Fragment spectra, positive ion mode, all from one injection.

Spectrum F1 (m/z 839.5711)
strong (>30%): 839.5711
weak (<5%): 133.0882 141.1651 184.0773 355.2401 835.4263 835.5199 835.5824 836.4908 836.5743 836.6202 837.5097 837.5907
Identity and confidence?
Ion formula probably C41H84NaO15+. Another ion of the same compound would help confirm this. Retention 6.6 min.

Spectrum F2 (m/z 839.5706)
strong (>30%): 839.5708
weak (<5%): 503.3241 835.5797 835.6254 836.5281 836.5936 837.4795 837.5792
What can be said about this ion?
Ion formula probably C41H84NaO15+. Another ion of the same compound would help confirm this. Retention 6.6 min.

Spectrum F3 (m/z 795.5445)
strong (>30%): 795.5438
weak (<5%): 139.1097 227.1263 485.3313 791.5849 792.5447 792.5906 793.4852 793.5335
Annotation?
Ion formula probably C39H80NaO14+. Another ion of the same compound would help confirm this. Retention 6.6 min.
